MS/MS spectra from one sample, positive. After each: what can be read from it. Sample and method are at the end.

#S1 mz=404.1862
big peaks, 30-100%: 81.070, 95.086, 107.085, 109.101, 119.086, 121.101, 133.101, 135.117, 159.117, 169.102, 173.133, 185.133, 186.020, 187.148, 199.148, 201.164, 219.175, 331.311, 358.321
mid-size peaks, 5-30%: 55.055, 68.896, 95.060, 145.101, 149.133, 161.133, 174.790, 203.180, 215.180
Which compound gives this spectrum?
Low-mass fragments fit 173.133 C13H17+, 159.117 C12H15+, 133.101 C10H13+, 121.101 C9H13+, 119.086 C9H11+, 109.101 C8H13+, 107.085 C8H11+, 95.086 C7H11+. Retention time: 327 s.

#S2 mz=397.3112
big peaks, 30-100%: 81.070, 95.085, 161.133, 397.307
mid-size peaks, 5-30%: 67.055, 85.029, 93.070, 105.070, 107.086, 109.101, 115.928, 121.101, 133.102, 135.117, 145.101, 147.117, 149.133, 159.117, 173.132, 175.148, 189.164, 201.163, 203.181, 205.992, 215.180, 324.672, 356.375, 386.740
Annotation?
Low-mass fragments fit 161.133 C12H17+, 149.133 C11H17+, 147.117 C11H15+, 135.117 C10H15+, 121.101 C9H13+, 107.086 C8H11+, 95.085 C7H11+, 81.070 C6H9+. Retention time: 392 s.

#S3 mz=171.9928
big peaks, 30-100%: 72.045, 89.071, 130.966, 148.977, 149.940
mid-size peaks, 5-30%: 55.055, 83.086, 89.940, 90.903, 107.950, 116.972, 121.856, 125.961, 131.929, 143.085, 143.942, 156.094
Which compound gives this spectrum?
Reads as inorganic or metal-containing ion. Retention time: 350 s.

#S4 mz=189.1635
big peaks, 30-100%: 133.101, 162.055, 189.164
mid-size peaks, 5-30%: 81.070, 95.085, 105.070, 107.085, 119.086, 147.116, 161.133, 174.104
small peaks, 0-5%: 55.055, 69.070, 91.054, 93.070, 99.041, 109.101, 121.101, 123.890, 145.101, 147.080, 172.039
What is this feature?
Precursor loses C2H4 to 161.133, C3H6 to 147.116, C4H8 to 133.101. Ion formula C14H21+; adduct and structure open. Retention time: 311 s.
Chance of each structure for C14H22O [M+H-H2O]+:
C=C(C)C1CCC2(C)CCC(O)C=C2C1 0.09
CC1(O)CCC2C=CCC3C(C21)C3(C)C (in silico) 0.03
CC1=CC2(C=CC(C)O2)C(C(C)C)CC1 0.03
other 0.85

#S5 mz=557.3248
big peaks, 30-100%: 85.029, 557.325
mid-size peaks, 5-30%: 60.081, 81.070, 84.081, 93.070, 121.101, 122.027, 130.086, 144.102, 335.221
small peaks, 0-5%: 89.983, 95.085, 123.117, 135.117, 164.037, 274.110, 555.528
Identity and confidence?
Low-mass fragments fit 144.102 C7H14NO2+, 130.086 C6H12NO2+, 121.101 C9H13+, 93.070 C7H9+, 85.029 C4H5O2+, 84.081 C5H10N+, 81.070 C6H9+, 60.081 C3H10N+. Commonly read as 85.029 (the acylcarnitine marker), though other structures fit. Ranked ion formulas (unconfirmed): C28H49N2O7S+ (88% of fragment height). Retention time: 315 s.

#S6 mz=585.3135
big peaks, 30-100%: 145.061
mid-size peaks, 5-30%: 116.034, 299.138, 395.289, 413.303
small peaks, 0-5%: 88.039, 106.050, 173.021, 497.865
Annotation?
C25H50N2O11P+; most likely C25H49N2O11P as [M+H]+. No structure assigned. Likely class: Carboxylic acids and derivatives. Retention time: 342 s.
Chance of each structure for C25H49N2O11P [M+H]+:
CC(C)CCCCCCCCCCCC(O)CC(=O)NCC(=O)NC(COP(=O)(O)OCC(O)CO)C(=O)O (in silico) 0.15
other 0.85

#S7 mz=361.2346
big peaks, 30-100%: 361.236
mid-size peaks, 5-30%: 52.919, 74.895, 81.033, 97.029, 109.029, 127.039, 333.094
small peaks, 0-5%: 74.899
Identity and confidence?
Tentative composition C20H34NaO4+. Retention time: 326 s.

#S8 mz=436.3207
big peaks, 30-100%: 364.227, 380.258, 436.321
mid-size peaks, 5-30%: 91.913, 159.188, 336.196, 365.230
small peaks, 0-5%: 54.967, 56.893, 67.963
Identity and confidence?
Precursor loses C4H8 to 380.258. Ranked ion formulas (unconfirmed): C29H42NO2+ (63% of fragment height). The first would be C29H41NO2 as [M+H]+. Retention time: 551 s.

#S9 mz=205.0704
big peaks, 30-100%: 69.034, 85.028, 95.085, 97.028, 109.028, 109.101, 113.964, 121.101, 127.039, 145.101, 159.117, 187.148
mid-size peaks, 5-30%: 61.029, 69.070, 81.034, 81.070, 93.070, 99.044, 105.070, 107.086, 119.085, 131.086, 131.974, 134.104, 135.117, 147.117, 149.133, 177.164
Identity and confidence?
Tentative composition C8H13O6+. Retention time: 305 s.

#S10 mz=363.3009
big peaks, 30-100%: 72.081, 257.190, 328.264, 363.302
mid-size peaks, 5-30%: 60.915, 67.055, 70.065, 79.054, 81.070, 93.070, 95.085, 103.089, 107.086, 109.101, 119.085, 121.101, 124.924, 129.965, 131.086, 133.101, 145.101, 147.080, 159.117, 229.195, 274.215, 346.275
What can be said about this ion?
Precursor loses NH3 to 346.275, H2O + NH3 to 328.264. Tentative composition C22H39N2O2+. Retention time: 333 s.

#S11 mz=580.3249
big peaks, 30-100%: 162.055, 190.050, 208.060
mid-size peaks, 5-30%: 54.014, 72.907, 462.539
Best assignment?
Ranked ion formulas (unconfirmed): C27H51NO10P+ (78% of fragment height). Retention time: 320 s.

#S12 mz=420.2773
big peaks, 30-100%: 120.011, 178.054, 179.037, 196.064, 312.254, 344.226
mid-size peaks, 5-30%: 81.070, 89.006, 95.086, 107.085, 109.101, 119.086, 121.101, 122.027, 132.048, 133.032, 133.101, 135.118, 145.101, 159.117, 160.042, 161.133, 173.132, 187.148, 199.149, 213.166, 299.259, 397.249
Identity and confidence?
C21H42NO5S+; most likely C21H41NO5S as [M+H]+. No structure assigned. Retention time: 385 s.
Chance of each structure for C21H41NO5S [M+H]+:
CCCCCCCCCCCCCCC(=O)NC(CSCC(O)CO)C(=O)O (in silico) 0.23
other 0.77

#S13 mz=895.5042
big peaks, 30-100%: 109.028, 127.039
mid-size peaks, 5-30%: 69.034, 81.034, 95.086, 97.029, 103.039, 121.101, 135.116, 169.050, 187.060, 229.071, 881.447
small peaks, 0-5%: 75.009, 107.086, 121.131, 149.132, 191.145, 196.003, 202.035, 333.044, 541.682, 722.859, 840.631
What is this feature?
C47H75O16+; most likely C47H74O16 as [M+H]+. No structure assigned. Retention time: 354 s.

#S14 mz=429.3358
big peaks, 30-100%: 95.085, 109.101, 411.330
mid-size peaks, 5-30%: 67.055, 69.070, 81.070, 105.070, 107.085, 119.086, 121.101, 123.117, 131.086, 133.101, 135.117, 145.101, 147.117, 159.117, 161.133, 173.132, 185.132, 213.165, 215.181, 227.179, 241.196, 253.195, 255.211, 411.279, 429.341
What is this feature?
Ion formula C28H45O3+; adduct and structure open. Retention time: 316 s.

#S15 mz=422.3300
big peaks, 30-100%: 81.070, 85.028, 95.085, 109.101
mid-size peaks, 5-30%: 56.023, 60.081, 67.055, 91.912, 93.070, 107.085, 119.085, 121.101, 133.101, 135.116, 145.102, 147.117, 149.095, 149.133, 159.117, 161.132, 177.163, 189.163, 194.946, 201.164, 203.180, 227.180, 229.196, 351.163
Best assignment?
Low-mass fragments fit 161.132 C12H17+, 121.101 C9H13+, 119.085 C9H11+, 109.101 C8H13+, 95.085 C7H11+, 85.028 C4H5O2+, 81.070 C6H9+, 67.055 C5H7+. Commonly read as 85.028 (the acylcarnitine marker), though other structures fit. Retention time: 367 s.

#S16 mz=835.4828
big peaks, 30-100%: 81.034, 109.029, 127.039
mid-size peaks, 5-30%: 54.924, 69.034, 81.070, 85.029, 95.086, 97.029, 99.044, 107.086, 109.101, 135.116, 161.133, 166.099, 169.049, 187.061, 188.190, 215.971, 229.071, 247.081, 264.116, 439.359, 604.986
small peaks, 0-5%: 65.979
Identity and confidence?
C45H71O14+; most likely C45H70O14 as [M+H]+. No structure assigned. Retention time: 329 s.

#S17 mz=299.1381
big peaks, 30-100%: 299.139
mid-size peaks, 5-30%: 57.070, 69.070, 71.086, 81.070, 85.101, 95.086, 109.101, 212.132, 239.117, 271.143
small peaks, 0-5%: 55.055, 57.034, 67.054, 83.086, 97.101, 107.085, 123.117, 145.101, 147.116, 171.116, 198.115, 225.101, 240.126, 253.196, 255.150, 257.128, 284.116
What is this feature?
Precursor loses CO to 271.143, C2H2O to 257.128, C2H4O2 to 239.117. Low-mass fragments fit 147.116 C11H15+, 109.101 C8H13+, 95.086 C7H11+, 85.101 C6H13+, 81.070 C6H9+, 71.086 C5H11+, 69.070 C5H9+, 57.070 C4H9+. Retention time: 334 s.

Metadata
Species: Mus musculus
Instrument: Q Exactive
Latitude and longitude as deposited: 40.10 N, 107.25 W
Strain: C57BL/6N
Treatment: vehicle (borate-buffered saline)
Social defeat: SD
Method: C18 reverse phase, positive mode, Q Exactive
Setting: normal light:dark cycle
Material: feces
Time: day 62
Project: ONR Primary - Stool
MassIVE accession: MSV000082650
